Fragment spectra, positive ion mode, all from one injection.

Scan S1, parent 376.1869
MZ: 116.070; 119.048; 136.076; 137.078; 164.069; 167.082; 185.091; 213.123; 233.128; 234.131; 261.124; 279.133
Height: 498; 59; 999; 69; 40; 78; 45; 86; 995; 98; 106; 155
Tentatively Pro-Tyr-Pro, O=C(NC(Cc1ccc(O)cc1)C(=O)N1CCCC1C(=O)O)C1CCCN1 or a related isomer (C19H25N3O5, [M+H]+). (p = 0.63). tR 2.3 min.
Structure candidates for C19H25N3O5 [M+H]+, most likely first: 0.63 Pro-Tyr-Pro, O=C(NC(Cc1ccc(O)cc1)C(=O)N1CCCC1C(=O)O)C1CCCN1 | 0.08 Tyr-Pro-Pro, NC(Cc1ccc(O)cc1)C(=O)N1CCCC1C(=O)N1CCCC1C(=O)O | 0.29 none of these
Peak formulas, by exact mass: 116.070: C5H10NO2+ | 119.048: C8H7O+ | 136.076: C8H10NO+ | 164.069: C9H10NO2+ | 167.082: C8H11N2O2+ | 185.091: C8H13N2O3+ (loss of C11H13NO2) | 213.123: C10H17N2O3+ (loss of C9H9NO2) | 233.128: C13H17N2O2+ (loss of C6H9NO3) | 261.124: C14H17N2O3+ (loss of C5H9NO2) | 279.133: C14H19N2O4+ (loss of C5H7NO)

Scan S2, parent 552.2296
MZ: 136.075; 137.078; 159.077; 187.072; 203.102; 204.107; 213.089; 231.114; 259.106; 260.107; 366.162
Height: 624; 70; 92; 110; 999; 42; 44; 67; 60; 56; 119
Tentatively CC(NC(=O)C(N)CC(=O)O)C(=O)NC(Cc1ccc(O)cc1)C(=O)N1CCCC1C(=O)NC(CO)C(=O)O or a related isomer (C24H33N5O10, [M+H]+). (p = 0.52). tR 1.9 min.
Structure candidates for C24H33N5O10 [M+H]+, most likely first: 0.52 CC(NC(=O)C(N)CC(=O)O)C(=O)NC(Cc1ccc(O)cc1)C(=O)N1CCCC1C(=O)NC(CO)C(=O)O | 0.48 none of these
Peak formulas, by exact mass: 136.075: C8H10NO+ | 159.077: C6H11N2O3+ | 187.072: C7H11N2O4+ | 203.102: C8H15N2O4+ | 231.114: C13H15N2O2+ | 366.162: C12H24N5O8+ (loss of C12H10O2)

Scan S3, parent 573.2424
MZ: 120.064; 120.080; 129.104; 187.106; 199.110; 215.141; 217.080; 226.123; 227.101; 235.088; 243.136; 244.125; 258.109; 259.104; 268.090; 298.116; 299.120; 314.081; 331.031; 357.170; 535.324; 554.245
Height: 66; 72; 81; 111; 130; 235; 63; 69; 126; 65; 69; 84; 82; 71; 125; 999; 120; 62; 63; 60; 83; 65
Tentative composition C28H34N6NaO6+. This ion alone may not settle the call. (p = 0.73). tR 2.2 min.
Peak formulas, by exact mass: 129.104: C6H13N2O+

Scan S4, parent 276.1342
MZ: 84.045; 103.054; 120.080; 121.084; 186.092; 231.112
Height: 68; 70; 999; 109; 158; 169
Tentatively Cyclo(S-Phe-S-Gln), NC(=O)CCC1NC(=O)C(Cc2ccccc2)NC1=O or a related isomer (C14H17N3O3, [M+H]+). Likely class: Carboxylic acids and derivatives. (p = 0.65). tR 1.9 min.
Structure candidates for C14H17N3O3 [M+H]+, most likely first: 0.65 Cyclo(S-Phe-S-Gln), NC(=O)CCC1NC(=O)C(Cc2ccccc2)NC1=O | 0.35 none of these
Peak formulas, by exact mass: 84.045: C4H6NO+ (loss of C10H12N2O2) | 103.054: C8H7+ (loss of C6H11N3O3) | 120.080: C8H10N+ (loss of C6H8N2O3) | 186.092: C12H12NO+ (loss of C2H6N2O2) | 231.112: C13H15N2O2+ (loss of CH3NO)

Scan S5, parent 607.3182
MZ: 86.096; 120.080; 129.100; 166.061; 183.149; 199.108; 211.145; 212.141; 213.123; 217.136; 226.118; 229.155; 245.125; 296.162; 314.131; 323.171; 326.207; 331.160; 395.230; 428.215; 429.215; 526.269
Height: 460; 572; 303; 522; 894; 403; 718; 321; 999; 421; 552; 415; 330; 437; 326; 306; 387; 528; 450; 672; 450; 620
Fragments with one fitting formula: 86.096 C5H12N+. tR 3.7 min.

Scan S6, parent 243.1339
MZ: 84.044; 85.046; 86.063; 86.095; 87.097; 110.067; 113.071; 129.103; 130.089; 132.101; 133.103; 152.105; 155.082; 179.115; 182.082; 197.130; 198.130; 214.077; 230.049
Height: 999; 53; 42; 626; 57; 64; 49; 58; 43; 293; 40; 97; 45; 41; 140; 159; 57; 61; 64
Composition C11H19N2O4+; not identified further. Likely class: Carboxylic acids and derivatives. A better scan would help confirm this. (p = 0.96). tR 2.9 min.
Structure candidates for C11H18N2O4 [M+H]+, most likely first: 0.16 Pyroglutamylleucine, CC(C)CC(NC(=O)C1CCC(=O)N1)C(=O)O | 0.03 PyroglutamylIsoleucine, CCC(C)C(NC(=O)C1CCC(=O)N1)C(=O)O | 0.81 none of these
Peak formulas, by exact mass: 84.044: C4H6NO+ (loss of C7H13NO3) | 86.095: C5H12N+ (loss of C6H7NO4) | 113.071: C5H9N2O+ (loss of C6H10O3) | 129.103: C6H13N2O+ (loss of C5H6O3) | 132.101: C6H14NO2+ (loss of C5H5NO2) | 155.082: C7H11N2O2+ (loss of C4H8O2) | 182.082: C9H12NO3+ (loss of C2H7NO) | 197.130: C10H17N2O2+ (loss of CH2O2)

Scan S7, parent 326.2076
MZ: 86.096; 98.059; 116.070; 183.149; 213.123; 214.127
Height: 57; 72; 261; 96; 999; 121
Tentatively Ile-Pro-Pro, CCC(C)C(N)C(=O)N1CCCC1C(=O)N1CCCC1C(=O)O or a related isomer (C16H27N3O4, [M+H]+). (p = 0.52). tR 1.9 min.
Structure candidates for C16H27N3O4 [M+H]+, most likely first: 0.38 Ile-Pro-Pro, CCC(C)C(N)C(=O)N1CCCC1C(=O)N1CCCC1C(=O)O | 0.30 Leu-Pro-Pro, CC(C)CC(N)C(=O)N1CCCC1C(=O)N1CCCC1C(=O)O | 0.32 none of these
Peak formulas, by exact mass: 86.096: C5H12N+ | 98.059: C5H8NO+ | 116.070: C5H10NO2+ | 183.149: C10H19N2O+ (loss of C6H9NO3) | 213.123: C10H17N2O3+ (loss of C6H11NO)

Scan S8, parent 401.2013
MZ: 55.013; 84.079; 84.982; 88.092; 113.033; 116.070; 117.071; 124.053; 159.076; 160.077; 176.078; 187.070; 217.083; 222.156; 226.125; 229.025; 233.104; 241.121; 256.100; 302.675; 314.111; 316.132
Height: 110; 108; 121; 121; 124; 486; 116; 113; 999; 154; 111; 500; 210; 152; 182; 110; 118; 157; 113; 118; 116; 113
Ion C17H29N4O7+, likely [M+H]+ of C17H28N4O7; structure open. A better scan would help confirm this. (p = 0.86). tR 2.0 min.
Peak formulas, by exact mass: 84.079: C5H10N+ | 113.033: C4H5N2O2+ | 116.070: C5H10NO2+ | 159.076: C6H11N2O3+ | 187.070: C7H11N2O4+ | 217.083: C8H13N2O5+ (loss of C9H16N2O2) | 226.125: C15H16NO+ (loss of C2H13N3O6) | 316.132: C16H18N3O4+ (loss of CH11NO3)

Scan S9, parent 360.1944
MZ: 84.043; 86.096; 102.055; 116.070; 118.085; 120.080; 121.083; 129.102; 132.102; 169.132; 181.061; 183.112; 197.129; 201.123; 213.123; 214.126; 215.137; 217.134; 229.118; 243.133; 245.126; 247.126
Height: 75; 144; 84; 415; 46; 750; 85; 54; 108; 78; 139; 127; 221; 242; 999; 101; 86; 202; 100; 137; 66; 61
Ion C19H26N3O4+, likely [M+H]+ of C19H25N3O4; structure open. A better scan would help confirm this. (p = 0.76). tR 2.9 min.
Structure candidates for C19H25N3O4 [M+H]+, most likely first: 0.32 Pro-Phe-Pro, O=C(NC(Cc1ccccc1)C(=O)N1CCCC1C(=O)O)C1CCCN1 | 0.68 none of these
Peak formulas, by exact mass: 84.043: C4H6NO+ | 86.096: C5H12N+ | 102.055: C4H8NO2+ | 116.070: C5H10NO2+ | 118.085: C5H12NO2+ | 120.080: C8H10N+ | 129.102: C6H13N2O+ | 132.102: C6H14NO2+ | 169.132: C9H17N2O+ (loss of C10H9NO3) | 181.061: C8H9N2O3+ (loss of C11H17NO) | 183.112: C9H15N2O2+ (loss of C10H11NO2) | 197.129: C10H17N2O2+ (loss of C9H9NO2) | 201.123: C9H17N2O3+ (loss of C10H9NO) | 213.123: C10H17N2O3+ (loss of C9H9NO) | 217.134: C13H17N2O+ (loss of C6H9NO3) | 229.118: C10H17N2O4+ (loss of C9H9N) | 243.133: C11H19N2O4+ (loss of C8H7N) | 245.126: C14H17N2O2+ (loss of C5H9NO2)

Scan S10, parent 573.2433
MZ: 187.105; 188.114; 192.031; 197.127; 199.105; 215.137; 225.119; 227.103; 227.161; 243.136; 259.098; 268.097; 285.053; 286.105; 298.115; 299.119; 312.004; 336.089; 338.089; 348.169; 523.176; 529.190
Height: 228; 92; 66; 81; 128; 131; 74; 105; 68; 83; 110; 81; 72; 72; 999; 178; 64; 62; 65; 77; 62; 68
Tentative composition C28H34N6NaO6+. This ion alone may not settle the call. (p = 0.83). tR 2.1 min.
Peak formulas, by exact mass: 187.105: C6H16N2NaO3+

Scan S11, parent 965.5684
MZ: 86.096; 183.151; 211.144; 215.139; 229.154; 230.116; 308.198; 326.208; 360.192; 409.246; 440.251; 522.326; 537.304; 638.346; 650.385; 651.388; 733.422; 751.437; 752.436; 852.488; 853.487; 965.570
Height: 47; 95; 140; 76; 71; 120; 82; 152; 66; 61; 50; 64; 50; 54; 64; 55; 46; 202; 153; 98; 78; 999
Tentatively CCC(C)C(N)C(=O)N1CCCC1C(=O)N1CCCC1C(=O)NC(CC(C)C)C(=O)NC(C(=O)NC(CCC(N)=O)C(=O)NC(C(=O)N1CCCC1C(=O)NC(C(=O)O)C(C)C)C(C)O)C(C)O or a related isomer (C45H76N10O13, [M+H]+). (p = 0.51). tR 3.7 min.
Structure candidates for C45H76N10O13 [M+H]+, most likely first: 0.18 CCC(C)C(N)C(=O)N1CCCC1C(=O)N1CCCC1C(=O)NC(CC(C)C)C(=O)NC(C(=O)NC(CCC(N)=O)C(=O)NC(C(=O)N1CCCC1C(=O)NC(C(=O)O)C(C)C)C(C)O)C(C)O | 0.82 none of these
Peak formulas, by exact mass: 86.096: C5H12N+ | 183.151: C10H19N2O+ | 965.570: precursor

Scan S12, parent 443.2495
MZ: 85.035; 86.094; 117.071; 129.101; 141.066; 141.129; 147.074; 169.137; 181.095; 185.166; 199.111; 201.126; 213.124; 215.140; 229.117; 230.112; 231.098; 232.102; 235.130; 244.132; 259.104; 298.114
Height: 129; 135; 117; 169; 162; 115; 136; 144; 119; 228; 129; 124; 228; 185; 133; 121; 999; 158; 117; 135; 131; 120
Ion C20H35N4O7+, likely [M+H]+ of C20H34N4O7; structure open. A better scan would help confirm this. (p = 0.88). tR 2.2 min.
Peak formulas, by exact mass: 117.071: C9H9+ | 129.101: C6H13N2O+ | 141.066: C6H9N2O2+ | 141.129: C9H17O+ | 185.166: C10H21N2O+ | 199.111: C14H15O+ | 201.126: C14H17O+ | 213.124: C10H17N2O3+ | 215.140: C10H19N2O3+ | 229.117: C10H17N2O4+ | 230.112: C9H16N3O4+ | 231.098: C9H15N2O5+ | 235.130: C9H19N2O5+ | 244.132: C10H18N3O4+ (loss of C10H17NO3) | 259.104: C9H15N4O5+ (loss of C11H20O2)

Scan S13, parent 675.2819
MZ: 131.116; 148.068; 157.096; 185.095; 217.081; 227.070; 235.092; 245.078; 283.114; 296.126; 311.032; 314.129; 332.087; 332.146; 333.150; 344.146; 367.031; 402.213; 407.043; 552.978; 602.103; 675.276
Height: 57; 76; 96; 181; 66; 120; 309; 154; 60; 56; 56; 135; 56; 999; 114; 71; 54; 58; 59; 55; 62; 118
Ion C27H43N6O14+, likely [M+H]+ of C27H42N6O14; structure open. Likely class: Polypeptides. A better scan would help confirm this. (p = 0.92). tR 2.1 min.
Peak formulas, by exact mass: 157.096: C7H13N2O2+ | 675.276: precursor

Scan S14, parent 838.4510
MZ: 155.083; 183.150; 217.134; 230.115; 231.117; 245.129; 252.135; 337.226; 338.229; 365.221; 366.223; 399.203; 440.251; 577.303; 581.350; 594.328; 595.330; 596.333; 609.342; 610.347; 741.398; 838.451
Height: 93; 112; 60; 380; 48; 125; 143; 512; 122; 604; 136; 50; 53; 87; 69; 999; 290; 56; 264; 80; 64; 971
Tentatively CCC(C)C(NC(=O)C1CCCN1C(=O)CNC(=O)C1CCCN1C(=O)C(Cc1ccccc1)NC(=O)C1CCCN1)C(=O)N1CCCC1C(=O)NC(CC(N)=O)C(=O)O or a related isomer (C41H59N9O10, [M+H]+). (p = 0.52). tR 3.5 min.
Structure candidates for C41H59N9O10 [M+H]+, most likely first: 0.52 CCC(C)C(NC(=O)C1CCCN1C(=O)CNC(=O)C1CCCN1C(=O)C(Cc1ccccc1)NC(=O)C1CCCN1)C(=O)N1CCCC1C(=O)NC(CC(N)=O)C(=O)O | 0.05 CC(C)CC(NC(=O)C1CCCN1C(=O)CNC(=O)C1CCCN1C(=O)C(Cc1ccccc1)NC(=O)C1CCCN1)C(=O)N1CCCC1C(=O)NC(CC(N)=O)C(=O)O (in silico) | 0.43 none of these
Peak formulas, by exact mass: 155.083: C7H11N2O2+ | 183.150: C10H19N2O+ | 217.134: C13H17N2O+ | 741.398: C36H53N8O9+ (loss of C5H7NO) | 838.451: precursor

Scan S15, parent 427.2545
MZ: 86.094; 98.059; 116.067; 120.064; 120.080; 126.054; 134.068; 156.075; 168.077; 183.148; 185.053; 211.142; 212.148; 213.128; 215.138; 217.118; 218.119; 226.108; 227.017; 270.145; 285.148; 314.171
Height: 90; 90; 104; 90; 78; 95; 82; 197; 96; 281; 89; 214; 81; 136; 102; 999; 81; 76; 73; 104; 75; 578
Tentative composition C20H35N4O6+. (p = 0.58). tR 2.0 min.
Peak formulas, by exact mass: 98.059: C5H8NO+ | 120.080: C8H10N+ | 126.054: C6H8NO2+ | 168.077: C7H10N3O2+ | 183.148: C10H19N2O+ | 213.128: C15H17O+ | 215.138: C10H19N2O3+ | 217.118: C9H17N2O4+ | 218.119: C13H16NO2+ | 226.108: C11H16NO4+ | 270.145: C12H20N3O4+ (loss of C8H15NO2) | 314.171: C14H24N3O5+ (loss of C6H11NO)

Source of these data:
Source given for the study: environmental samples
MS platform: maXis
Preparation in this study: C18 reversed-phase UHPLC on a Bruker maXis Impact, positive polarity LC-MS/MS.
Setting: cave
Material: bacterial isolate
Dataset: Cave Bacteria Metabolic Profiling
Tags: Cave Bacteria
Accession: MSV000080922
